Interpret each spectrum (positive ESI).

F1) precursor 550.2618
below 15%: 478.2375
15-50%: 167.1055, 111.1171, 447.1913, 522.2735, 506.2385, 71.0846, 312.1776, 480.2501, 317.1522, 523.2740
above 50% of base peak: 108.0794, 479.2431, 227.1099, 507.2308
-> Small ions: 111.1171 C8H15+, 71.0846 C5H11+. No confident formula. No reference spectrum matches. RT = 13.4 min

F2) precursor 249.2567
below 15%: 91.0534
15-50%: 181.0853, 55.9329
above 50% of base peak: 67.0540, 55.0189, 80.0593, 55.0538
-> Ion formula probably C18H33+. Much of the strong signal is not assigned to this ion. RT = 14.3 min

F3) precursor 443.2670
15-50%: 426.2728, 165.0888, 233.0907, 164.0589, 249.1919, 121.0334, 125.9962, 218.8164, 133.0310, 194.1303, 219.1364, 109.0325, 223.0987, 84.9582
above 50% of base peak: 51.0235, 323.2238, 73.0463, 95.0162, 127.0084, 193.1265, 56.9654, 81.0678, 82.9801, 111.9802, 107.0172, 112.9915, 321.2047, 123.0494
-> Small ions: 51.0235 C4H3+. No confident formula. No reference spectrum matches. RT = 14.1 min

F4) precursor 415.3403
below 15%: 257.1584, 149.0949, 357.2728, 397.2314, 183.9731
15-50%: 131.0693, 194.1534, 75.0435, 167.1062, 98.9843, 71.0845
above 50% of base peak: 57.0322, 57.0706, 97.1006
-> Small ions: 97.1006 C7H13+, 75.0435 C3H7O2+, 71.0845 C5H11+, 57.0706 C4H9+. No confident formula. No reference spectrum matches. RT = 13.4 min

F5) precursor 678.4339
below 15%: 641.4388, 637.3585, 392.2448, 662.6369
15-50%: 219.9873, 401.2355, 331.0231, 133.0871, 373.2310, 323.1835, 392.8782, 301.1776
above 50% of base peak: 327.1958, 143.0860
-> Small ions: 143.0860 C11H11+. Formula candidates: C39H61NNaO7+ 0.09. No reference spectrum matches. RT = 13.2 min

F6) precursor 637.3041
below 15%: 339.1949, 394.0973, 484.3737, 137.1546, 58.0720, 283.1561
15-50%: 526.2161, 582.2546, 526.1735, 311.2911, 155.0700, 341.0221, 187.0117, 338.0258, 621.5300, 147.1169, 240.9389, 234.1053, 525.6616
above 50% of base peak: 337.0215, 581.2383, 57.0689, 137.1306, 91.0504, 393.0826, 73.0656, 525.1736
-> Ion formula probably C23H46N6NaO13+. This scan alone may not settle the call. (p = 0.69). RT = 14.5 min.
Peak formulas, by exact mass: 581.2383 C19H38N6NaO13+; 525.1736 C15H30N6NaO13+; 311.2911 C16H35N6+; 234.1053 C6H17N3NaO5+; 155.0700 C8H11O3+; 147.1169 C11H15+; 91.0504 C2H7N2O2+; 73.0656 C4H9O+; 57.0689 C4H9+

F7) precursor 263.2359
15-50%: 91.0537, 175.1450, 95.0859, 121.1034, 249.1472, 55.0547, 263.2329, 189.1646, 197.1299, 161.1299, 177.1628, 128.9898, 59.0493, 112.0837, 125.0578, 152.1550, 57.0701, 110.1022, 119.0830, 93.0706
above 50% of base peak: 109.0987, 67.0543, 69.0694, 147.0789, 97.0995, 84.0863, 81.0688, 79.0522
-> The ion is C18H31O+. Much of the strong signal is not assigned to this ion. RT = 13.0 min

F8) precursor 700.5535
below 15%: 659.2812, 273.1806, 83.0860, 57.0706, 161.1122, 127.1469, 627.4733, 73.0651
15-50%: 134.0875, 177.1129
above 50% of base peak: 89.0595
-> Likely formula C36H74O11 ([M+NH4]+, ion C36H78NO11+). (p = 0.79). RT = 14.1 min.
Peak formulas, by exact mass: 177.1129 C8H17O4+; 89.0595 C4H9O2+; 83.0860 C6H11+; 57.0706 C4H9+
Structure candidates for C36H74O11 [M+NH4]+, most likely first: CCCCCCCCCCCCCCCCOCCOCCOCCOCCOCCOCCOCCOCCOCCOCCO 0.45; something else 0.55

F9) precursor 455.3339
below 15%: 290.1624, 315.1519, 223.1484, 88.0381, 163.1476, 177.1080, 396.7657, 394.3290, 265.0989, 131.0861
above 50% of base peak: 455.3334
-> Small ions: 163.1476 C12H19+, 131.0861 C10H11+. No confident formula. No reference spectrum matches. RT = 13.5 min

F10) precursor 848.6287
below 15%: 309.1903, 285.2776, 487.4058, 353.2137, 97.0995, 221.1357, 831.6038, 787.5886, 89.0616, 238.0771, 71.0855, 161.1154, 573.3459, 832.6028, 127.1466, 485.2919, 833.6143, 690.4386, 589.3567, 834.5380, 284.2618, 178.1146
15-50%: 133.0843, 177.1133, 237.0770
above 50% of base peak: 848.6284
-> Ion formula probably C42H90NO15+. This scan alone may not settle the call. RT = 12.1 min

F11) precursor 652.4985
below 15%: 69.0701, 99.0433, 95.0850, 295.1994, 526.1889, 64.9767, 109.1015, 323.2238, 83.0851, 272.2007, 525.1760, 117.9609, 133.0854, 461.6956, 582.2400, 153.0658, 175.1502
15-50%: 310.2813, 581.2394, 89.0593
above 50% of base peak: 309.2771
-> Tentatively CCCCCCCCC=CCCCCCCCC(=O)OCCOCCOCCOCCOCCOCCOCCOCCO or a related isomer (C34H66O10, [M+NH4]+). (p = 0.55). RT = 13.9 min.
Peak formulas, by exact mass: 309.2771 C20H37O2+; 272.2007 C18H26NO+; 109.1015 C8H13+; 99.0433 C5H7O2+; 95.0850 C7H11+; 83.0851 C6H11+; 69.0701 C5H9+
Structure candidates for C34H66O10 [M+NH4]+, most likely first: CCCCCCCCC=CCCCCCCCC(=O)OCCOCCOCCOCCOCCOCCOCCOCCO 0.55; something else 0.45

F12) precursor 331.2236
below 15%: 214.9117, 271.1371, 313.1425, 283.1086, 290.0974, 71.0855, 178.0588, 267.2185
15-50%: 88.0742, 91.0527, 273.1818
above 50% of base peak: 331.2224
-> Ion formula probably C19H32NaO3+. This scan alone may not settle the call. RT = 12.2 min

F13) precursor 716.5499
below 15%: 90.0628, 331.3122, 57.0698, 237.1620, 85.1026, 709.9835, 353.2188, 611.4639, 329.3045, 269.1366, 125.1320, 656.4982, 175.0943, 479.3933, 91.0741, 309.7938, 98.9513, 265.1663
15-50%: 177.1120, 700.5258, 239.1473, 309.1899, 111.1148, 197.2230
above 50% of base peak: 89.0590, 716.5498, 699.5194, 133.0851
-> Likely formula C36H74O12 ([M+NH4]+, ion C36H78NO12+). (p = 0.75). RT = 12.4 min.
Peak formulas, by exact mass: 716.5498 C36H78NO12+ precursor; 479.3933 C26H55O7+; 329.3045 C20H41O3+; 309.1899 C14H29O7+; 269.1366 C14H21O5+; 239.1473 C10H23O6+; 237.1620 C18H21+; 177.1120 C8H17O4+; 133.0851 C6H13O3+; 125.1320 C9H17+; 89.0590 C4H9O2+; 57.0698 C4H9+
Structure candidates for C36H74O12 [M+NH4]+, most likely first: CCCCCCCCCCCCCCOCCOCCOCCOCCOCCOCCOCCOCCOCCOCCOCCO 0.17; something else 0.83

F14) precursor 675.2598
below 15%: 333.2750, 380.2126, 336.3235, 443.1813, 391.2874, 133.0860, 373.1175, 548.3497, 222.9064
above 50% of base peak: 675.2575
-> Ion formula probably C33H50KO8P2+. This ion alone may not settle the call. RT = 13.6 min

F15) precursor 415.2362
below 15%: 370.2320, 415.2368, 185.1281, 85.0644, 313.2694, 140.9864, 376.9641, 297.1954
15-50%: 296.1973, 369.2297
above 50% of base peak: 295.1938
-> Neutral losses: CH2O2 to 369.2297. Formula candidates: C19H35N4O4S+ 0.10. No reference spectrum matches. RT = 12.5 min

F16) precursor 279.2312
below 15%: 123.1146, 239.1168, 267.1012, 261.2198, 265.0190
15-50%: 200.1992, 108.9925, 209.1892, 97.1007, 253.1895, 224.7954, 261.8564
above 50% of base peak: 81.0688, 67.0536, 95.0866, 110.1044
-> Tentatively the lipid FA 18:3 (C18H30O2, [M+H]+). RT = 12.0 min

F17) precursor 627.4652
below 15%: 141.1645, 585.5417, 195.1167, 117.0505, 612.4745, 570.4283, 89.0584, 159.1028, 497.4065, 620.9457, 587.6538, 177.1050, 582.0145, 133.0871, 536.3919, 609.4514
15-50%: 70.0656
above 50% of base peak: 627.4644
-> Small ions: 141.1645 C10H21+, 70.0656 C4H8N+. No confident formula. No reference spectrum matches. RT = 12.1 min

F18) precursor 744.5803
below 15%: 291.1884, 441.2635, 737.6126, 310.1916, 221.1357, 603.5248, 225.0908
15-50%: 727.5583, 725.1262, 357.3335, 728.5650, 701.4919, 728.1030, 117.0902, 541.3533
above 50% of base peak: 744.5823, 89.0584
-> The ion is C38H82NO12+. This scan alone may not settle the call. RT = 14.0 min

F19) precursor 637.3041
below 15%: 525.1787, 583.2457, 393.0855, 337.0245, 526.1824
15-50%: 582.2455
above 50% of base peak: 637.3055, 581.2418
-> Tentatively CC(C)c1c(C(=O)Nc2ccccc2)c(-c2ccccc2)c(-c2ccc(F)cc2)n1CCC(O)CC(O)CC(=O)OC(C)(C)C (C37H43FN2O5, [M+Na]+). This scan alone may not settle the call. (p = 0.66). RT = 13.7 min.
Peak formulas, by exact mass: 637.3055 C37H43FN2NaO5+ precursor; 581.2418 C33H35FN2NaO5+; 525.1787 C29H27FN2NaO5+
Structure candidates for C37H43FN2O5 [M+Na]+, most likely first: CC(C)c1c(C(=O)Nc2ccccc2)c(-c2ccccc2)c(-c2ccc(F)cc2)n1CCC(O)CC(O)CC(=O)OC(C)(C)C 0.66; something else 0.34

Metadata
Listed for the study as a whole: Tolypocladium inflatum, Tolypocladium geodes, Tolypocladium cylindrosporum, Tolypocladium tundrense
Mass spectrometer: 6545 Q-TOF LC/MS
Preparation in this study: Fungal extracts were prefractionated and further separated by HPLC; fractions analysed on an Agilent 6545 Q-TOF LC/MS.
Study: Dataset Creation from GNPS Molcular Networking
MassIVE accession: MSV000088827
